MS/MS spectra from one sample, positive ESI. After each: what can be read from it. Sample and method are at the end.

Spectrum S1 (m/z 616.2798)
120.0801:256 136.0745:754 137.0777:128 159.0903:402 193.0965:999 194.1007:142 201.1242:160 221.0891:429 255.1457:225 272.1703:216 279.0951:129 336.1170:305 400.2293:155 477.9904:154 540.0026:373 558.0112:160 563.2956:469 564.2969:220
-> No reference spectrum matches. No confident formula. Small ions: 159.0903 C10H11N2+, 120.0801 C8H10N+. Often a marker: 159.0903 (tryptophan immonium), 120.0801 (phenylalanine immonium); isomers are possible. RT 217 s.

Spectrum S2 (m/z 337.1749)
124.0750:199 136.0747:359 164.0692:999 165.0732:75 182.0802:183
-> Best ion formula, uncertain: C17H25N2O5+. RT 219 s.
Annotated peaks: m/z 124.0750 C7H10NO+; m/z 136.0747 C8H10NO+; m/z 164.0692 C9H10NO2+; m/z 182.0802 C9H12NO3+

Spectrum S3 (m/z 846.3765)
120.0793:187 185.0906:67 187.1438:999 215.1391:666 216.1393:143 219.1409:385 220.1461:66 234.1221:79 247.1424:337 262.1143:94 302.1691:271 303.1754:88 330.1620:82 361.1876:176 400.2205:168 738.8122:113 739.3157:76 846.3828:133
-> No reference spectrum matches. No confident formula. Small ions: 120.0793 C8H10N+. Often a marker: 120.0793 (phenylalanine immonium); isomers are possible. RT 219 s.

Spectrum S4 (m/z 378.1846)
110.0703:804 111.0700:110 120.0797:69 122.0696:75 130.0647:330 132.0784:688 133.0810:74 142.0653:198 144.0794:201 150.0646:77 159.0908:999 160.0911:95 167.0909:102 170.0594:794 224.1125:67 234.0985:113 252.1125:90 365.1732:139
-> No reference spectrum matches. No confident formula. Small ions: 144.0794 C10H10N+, 130.0647 C9H8N+, 122.0696 C6H8N3+, 120.0797 C8H10N+. Often a marker: 130.0647 (indole methylene); isomers are possible. RT 220 s.

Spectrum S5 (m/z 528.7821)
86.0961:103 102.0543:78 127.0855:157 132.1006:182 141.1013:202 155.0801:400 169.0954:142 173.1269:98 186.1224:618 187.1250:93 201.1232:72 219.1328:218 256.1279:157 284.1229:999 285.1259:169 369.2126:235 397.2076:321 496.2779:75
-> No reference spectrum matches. No confident formula. Small ions: 102.0543 C4H8NO2+, 86.0961 C5H12N+. RT 225 s.

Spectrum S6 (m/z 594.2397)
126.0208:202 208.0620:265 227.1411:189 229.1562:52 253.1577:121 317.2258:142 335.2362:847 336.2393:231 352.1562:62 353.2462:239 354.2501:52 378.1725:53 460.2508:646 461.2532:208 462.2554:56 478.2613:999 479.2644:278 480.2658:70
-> Ion C26H44NO10S2+, likely [M+H]+ of C26H43NO10S2; structure open. Class: Steroids and steroid derivatives. RT 226 s.
Possible structures for C26H43NO10S2 [M+H]+ (probability): CC(CCC(=O)NCCS(=O)(=O)O)C1CCC2C3C(=O)CC4CC(OS(=O)(=O)O)CCC4(C)C3CC(O)C12C (in silico) (4%); CC(CCC(=O)NCCS(=O)(=O)O)C1CCC2C3C(OS(=O)(=O)O)CC4CC(=O)CCC4(C)C3CC(O)C12C (in silico) (3%); CC(CCC(=O)NCCS(=O)(=O)O)C1CCC2C3C(O)CC4CC(=O)CCC4(C)C3CC(OS(=O)(=O)O)C12C (in silico) (3%); none of these (90%)
Annotated peaks: m/z 126.0208 C2H8NO3S+; m/z 208.0620 C7H14NO4S+; m/z 227.1411 C16H19O+; m/z 229.1562 C16H21O+; m/z 253.1577 C18H21O+

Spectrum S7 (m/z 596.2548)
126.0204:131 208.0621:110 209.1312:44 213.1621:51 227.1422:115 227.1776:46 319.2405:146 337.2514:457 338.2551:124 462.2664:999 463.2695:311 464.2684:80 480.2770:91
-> Tentatively 3-Sulfocholyltaurine, CC(CCC(=O)NCCS(=O)(=O)O)C1CCC2C3C(O)CC4CC(OS(=O)(=O)O)CCC4(C)C3CC(O)C12C or a related isomer (C26H45NO10S2, [M+H]+). RT 228 s.
Possible structures for C26H45NO10S2 [M+H]+ (probability): 3-Sulfocholyltaurine, CC(CCC(=O)NCCS(=O)(=O)O)C1CCC2C3C(O)CC4CC(OS(=O)(=O)O)CCC4(C)C3CC(O)C12C (40%); CC(CCC(=O)NCCS(=O)(=O)O)C1CCC2C3C(OS(=O)(=O)O)CC4CC(O)CCC4(C)C3CC(O)C12C (13%); CC(CCC(=O)NCCS(=O)(=O)O)C1CCC2C3C(OS(=O)(=O)O)C(O)C4CC(O)CCC4(C)C3CCC12C (6%); none of these (41%)
Annotated peaks: m/z 126.0204 C2H8NO3S+; m/z 208.0621 C7H14NO4S+; m/z 209.1312 C16H17+; m/z 213.1621 C16H21+; m/z 227.1422 C16H19O+; m/z 227.1776 C17H23+; m/z 319.2405 C24H31+

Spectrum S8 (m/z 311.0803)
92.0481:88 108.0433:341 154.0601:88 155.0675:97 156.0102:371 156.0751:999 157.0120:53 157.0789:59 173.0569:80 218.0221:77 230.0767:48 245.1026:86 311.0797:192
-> Likely Sulfadimethoxine, COc1cc(NS(=O)(=O)c2ccc(N)cc2)nc(OC)n1 (C12H14N4O4S, [M+H]+). Class: Benzene and substituted derivatives. RT 233 s.
Possible structures for C12H14N4O4S [M+H]+ (probability): Sulfadimethoxine, COc1cc(NS(=O)(=O)c2ccc(N)cc2)nc(OC)n1 (79%); sulphamoprine, COc1cc(OC)nc(NS(=O)(=O)c2ccc(N)cc2)n1 (9%); Sulfadoxine, COc1ncnc(NS(=O)(=O)c2ccc(N)cc2)c1OC (5%); none of these (7%)
Annotated peaks: m/z 92.0481 C6H6N+; m/z 108.0433 C6H6NO+; m/z 154.0601 C6H8N3O2+; m/z 156.0102 C6H6NO2S+; m/z 156.0751 C6H10N3O2+; m/z 218.0221 C6H8N3O4S+ (loss of C6H7N); m/z 245.1026 C12H13N4O2+ (loss of H2O2S); m/z 311.0797 C12H15N4O4S+ precursor

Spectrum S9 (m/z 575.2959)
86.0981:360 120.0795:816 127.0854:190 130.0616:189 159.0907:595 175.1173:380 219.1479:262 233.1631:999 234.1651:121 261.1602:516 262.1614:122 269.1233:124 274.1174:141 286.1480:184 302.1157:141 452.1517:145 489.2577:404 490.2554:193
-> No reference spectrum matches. No confident formula. Small ions: 159.0907 C10H11N2+, 120.0795 C8H10N+. Often a marker: 159.0907 (tryptophan immonium), 120.0795 (phenylalanine immonium); isomers are possible. RT 236 s.

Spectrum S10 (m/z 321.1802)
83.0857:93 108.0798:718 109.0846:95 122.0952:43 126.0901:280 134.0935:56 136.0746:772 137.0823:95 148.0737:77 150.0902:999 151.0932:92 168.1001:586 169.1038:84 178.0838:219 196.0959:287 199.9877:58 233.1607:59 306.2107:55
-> Ion C17H25N2O4+, likely [M+H]+ of C17H24N2O4; structure open. RT 238 s.
Annotated peaks: m/z 83.0857 C6H11+; m/z 108.0798 C7H10N+; m/z 122.0952 C8H12N+; m/z 126.0901 C7H12NO+; m/z 136.0746 C8H10NO+; m/z 148.0737 C9H10NO+; m/z 150.0902 C9H12NO+; m/z 168.1001 C9H14NO2+; m/z 178.0838 C10H12NO2+; m/z 196.0959 C10H14NO3+

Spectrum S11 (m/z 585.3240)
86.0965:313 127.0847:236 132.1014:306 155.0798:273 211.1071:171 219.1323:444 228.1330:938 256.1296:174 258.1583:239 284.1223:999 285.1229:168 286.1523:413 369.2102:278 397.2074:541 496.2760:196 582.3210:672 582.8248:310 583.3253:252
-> Best ion formula, uncertain: C26H45N6O9+. RT 241 s.
Annotated peaks: m/z 86.0965 C5H12N+; m/z 132.1014 C6H14NO2+; m/z 155.0798 C7H11N2O2+; m/z 211.1071 C10H15N2O3+; m/z 228.1330 C10H18N3O3+; m/z 258.1583 C15H20N3O+; m/z 284.1223 C12H18N3O5+; m/z 286.1523 C16H20N3O2+

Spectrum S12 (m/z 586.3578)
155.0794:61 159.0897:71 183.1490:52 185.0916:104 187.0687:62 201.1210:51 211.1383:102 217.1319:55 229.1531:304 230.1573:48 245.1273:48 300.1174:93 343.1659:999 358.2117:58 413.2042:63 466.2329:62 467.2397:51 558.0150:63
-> Ion formula C31H48N5O6+; adduct and structure open. A better scan would help confirm this. RT 250 s.

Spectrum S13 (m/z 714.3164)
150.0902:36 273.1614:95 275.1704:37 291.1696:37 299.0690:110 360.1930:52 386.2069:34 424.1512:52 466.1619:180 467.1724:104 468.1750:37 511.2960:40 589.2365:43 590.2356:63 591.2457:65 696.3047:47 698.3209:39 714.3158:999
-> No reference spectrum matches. Candidate ion formulas, none certain: C43H44N3O7+ (100% of fragment height). Mass differences fit H2O to 696.3047. RT 263 s.

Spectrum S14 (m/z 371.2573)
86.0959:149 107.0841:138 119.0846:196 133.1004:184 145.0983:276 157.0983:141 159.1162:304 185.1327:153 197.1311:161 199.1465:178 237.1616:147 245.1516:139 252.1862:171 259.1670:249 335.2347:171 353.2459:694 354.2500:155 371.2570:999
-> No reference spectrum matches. No confident formula. Mass differences fit H2O to 353.2459, 2 H2O to 335.2347. Small ions: 159.1162 C12H15+, 133.1004 C10H13+, 119.0846 C9H11+, 107.0841 C8H11+, 86.0959 C5H12N+. Often a marker: 86.0959 (leucine or isoleucine immonium); isomers are possible. RT 267 s.

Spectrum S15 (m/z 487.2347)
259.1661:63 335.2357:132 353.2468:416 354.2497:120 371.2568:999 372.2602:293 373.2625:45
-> Ion C24H39O8S+, likely [M+H]+ of C24H38O8S; structure open. Class: Steroids and steroid derivatives. RT 268 s.
Possible structures for C24H38O8S [M+H]+ (probability): CC(CCC(=O)O)C1CCC2C3C(OS(=O)(=O)O)CC4CC(=O)CCC4(C)C3CC(O)C12C (34%); CC(CCC(=O)O)C1CCC2C3C(O)C=C4CC(OS(=O)(=O)O)CCC4(C)C3CC(O)C12C (in silico) (3%); none of these (63%)
Annotated peaks: m/z 259.1661 C17H23O2+; m/z 335.2357 C21H35OS+; m/z 353.2468 C21H37O2S+; m/z 371.2568 C21H39O3S+

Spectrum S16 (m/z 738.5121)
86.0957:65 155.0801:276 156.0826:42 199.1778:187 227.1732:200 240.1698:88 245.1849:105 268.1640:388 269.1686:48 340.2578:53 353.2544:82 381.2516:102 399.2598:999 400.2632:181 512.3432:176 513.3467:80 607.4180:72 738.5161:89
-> Ion C37H68N7O8+, likely [M+H]+ of C37H67N7O8; structure open. Class: Carboxylic acids and derivatives. RT 268 s.
Annotated peaks: m/z 86.0957 C5H12N+; m/z 155.0801 C7H11N2O2+; m/z 227.1732 C12H23N2O2+; m/z 240.1698 C12H22N3O2+; m/z 245.1849 C12H25N2O3+; m/z 268.1640 C13H22N3O3+; m/z 340.2578 C18H34N3O3+; m/z 381.2516 C24H33N2O2+; m/z 512.3432 C25H46N5O6+

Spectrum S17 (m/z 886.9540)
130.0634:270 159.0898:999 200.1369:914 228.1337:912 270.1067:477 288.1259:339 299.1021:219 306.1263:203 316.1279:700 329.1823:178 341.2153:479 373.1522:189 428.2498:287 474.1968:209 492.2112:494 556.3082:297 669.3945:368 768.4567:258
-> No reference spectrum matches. No confident formula. Small ions: 159.0898 C10H11N2+, 130.0634 C9H8N+. Often a marker: 159.0898 (tryptophan immonium), 130.0634 (indole methylene); isomers are possible. RT 276 s.

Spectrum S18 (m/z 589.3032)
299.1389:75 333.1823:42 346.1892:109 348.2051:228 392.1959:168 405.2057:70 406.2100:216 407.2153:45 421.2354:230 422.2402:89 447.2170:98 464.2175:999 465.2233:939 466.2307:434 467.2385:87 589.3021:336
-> Ion C33H41N4O6+, likely [M+H]+ of C33H40N4O6; structure open. Class: Tetrapyrroles and derivatives. RT 277 s.
Possible structures for C33H40N4O6 [M+H]+ (probability): CC=C1C(=CC2=NC(=Cc3[nH]c(CC4NC(=O)C(CC)=C4C)c(C)c3CCC(=O)O)C(CCC(=O)O)=C2C)NC(=O)C1C (in silico) (13%); none of these (87%)
Annotated peaks: m/z 333.1823 C23H25O2+; m/z 346.1892 C22H24N3O+; m/z 348.2051 C22H26N3O+; m/z 406.2100 C24H28N3O3+; m/z 465.2233 C28H33O6+; m/z 466.2307 C26H32N3O5+; m/z 589.3021 C33H41N4O6+ precursor

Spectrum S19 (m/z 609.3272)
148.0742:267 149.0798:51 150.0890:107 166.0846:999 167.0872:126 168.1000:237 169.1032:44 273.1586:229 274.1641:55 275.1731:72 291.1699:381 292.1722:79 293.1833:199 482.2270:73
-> Ion C33H45N4O7+, likely [M+H]+ of C33H44N4O7; structure open. Class: Tetrapyrroles and derivatives. RT 284 s.
Possible structures for C33H44N4O7 [M+H]+ (probability): CCC1=C(C)C(Cc2[nH]c(Cc3[nH]c(CC4NC(=O)C(C)=C4CCO)c(C)c3CCC(=O)O)c(CCC(=O)O)c2C)NC1=O (10%); none of these (90%)
Annotated peaks: m/z 148.0742 C9H10NO+; m/z 150.0890 C7H10N4+•; m/z 166.0846 C9H12NO2+; m/z 168.1000 C9H14NO2+; m/z 273.1586 C16H21N2O2+; m/z 275.1731 C16H23N2O2+; m/z 291.1699 C16H23N2O3+; m/z 293.1833 C16H25N2O3+

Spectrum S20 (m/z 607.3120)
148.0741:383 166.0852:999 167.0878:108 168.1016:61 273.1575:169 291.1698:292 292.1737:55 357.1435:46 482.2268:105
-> Ion C33H43N4O7+, likely [M+H]+ of C33H42N4O7; structure open. RT 285 s.
Annotated peaks: m/z 148.0741 C9H10NO+; m/z 166.0852 C9H12NO2+; m/z 168.1016 C9H14NO2+; m/z 273.1575 C16H21N2O2+; m/z 291.1698 C16H23N2O3+; m/z 357.1435 C19H21N2O5+

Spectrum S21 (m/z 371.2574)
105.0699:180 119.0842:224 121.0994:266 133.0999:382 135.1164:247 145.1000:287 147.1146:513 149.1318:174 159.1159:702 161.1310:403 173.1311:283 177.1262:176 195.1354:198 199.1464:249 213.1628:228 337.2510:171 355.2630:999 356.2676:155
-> Ion formula C24H35O3+; adduct and structure open. Class: Steroids and steroid derivatives. RT 296 s.
Annotated peaks: m/z 105.0699 C8H9+; m/z 119.0842 C9H11+; m/z 121.0994 C9H13+; m/z 133.0999 C10H13+; m/z 135.1164 C10H15+; m/z 145.1000 C11H13+; m/z 149.1318 C11H17+; m/z 159.1159 C12H15+; m/z 161.1310 C12H17+; m/z 173.1311 C13H17+; m/z 177.1262 C12H17O+; m/z 195.1354 C12H19O2+; m/z 199.1464 C15H19+; m/z 213.1628 C16H21+

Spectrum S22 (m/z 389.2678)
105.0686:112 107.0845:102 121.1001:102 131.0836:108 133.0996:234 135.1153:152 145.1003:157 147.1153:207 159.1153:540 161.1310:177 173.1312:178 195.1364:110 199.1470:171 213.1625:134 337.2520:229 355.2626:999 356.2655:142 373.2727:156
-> Ion formula C24H37O4+; adduct and structure open. Class: Steroids and steroid derivatives. RT 296 s.
Annotated peaks: m/z 105.0686 C8H9+; m/z 107.0845 C8H11+; m/z 121.1001 C9H13+; m/z 131.0836 C10H11+; m/z 133.0996 C10H13+; m/z 135.1153 C10H15+; m/z 145.1003 C11H13+; m/z 147.1153 C11H15+; m/z 159.1153 C12H15+; m/z 161.1310 C12H17+; m/z 173.1312 C13H17+; m/z 195.1364 C12H19O2+; m/z 199.1470 C15H19+; m/z 213.1625 C16H21+

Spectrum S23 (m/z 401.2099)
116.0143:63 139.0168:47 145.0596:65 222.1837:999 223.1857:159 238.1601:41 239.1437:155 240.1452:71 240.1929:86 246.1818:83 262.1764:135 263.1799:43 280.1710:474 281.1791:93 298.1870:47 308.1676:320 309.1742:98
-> Ion C19H33N2O5S+, likely [M+H]+ of C19H32N2O5S; structure open. Class: Carboxylic acids and derivatives. A better scan would help confirm this. RT 300 s.
Annotated peaks: m/z 145.0596 C5H9N2O3+; m/z 222.1837 C14H24NO+; m/z 238.1601 C14H24NS+; m/z 239.1437 C14H23OS+; m/z 240.1929 C14H26NO2+; m/z 246.1818 C16H24NO+; m/z 280.1710 C16H26NOS+

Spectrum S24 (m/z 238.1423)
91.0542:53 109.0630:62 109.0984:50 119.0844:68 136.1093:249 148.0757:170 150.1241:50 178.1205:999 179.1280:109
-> Ion C13H20NO3+, likely [M+H]+ of C13H19NO3; structure open. RT 300 s.
Annotated peaks: m/z 91.0542 C7H7+; m/z 109.0630 C7H9O+; m/z 119.0844 C9H11+; m/z 178.1205 C11H16NO+ (loss of C2H4O2); m/z 179.1280 C11H17NO+•

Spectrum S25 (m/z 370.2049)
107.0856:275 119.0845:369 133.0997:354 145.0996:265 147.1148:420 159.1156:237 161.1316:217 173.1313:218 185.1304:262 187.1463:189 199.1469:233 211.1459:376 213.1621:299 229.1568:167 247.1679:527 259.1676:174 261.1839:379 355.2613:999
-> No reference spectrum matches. No confident formula. Small ions: 173.1313 C13H17+, 161.1316 C12H17+, 159.1156 C12H15+, 145.0996 C11H13+, 133.0997 C10H13+, 119.0845 C9H11+, 107.0856 C8H11+. RT 311 s.

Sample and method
Sample origin: Mus musculus
Acquired on: impact
Run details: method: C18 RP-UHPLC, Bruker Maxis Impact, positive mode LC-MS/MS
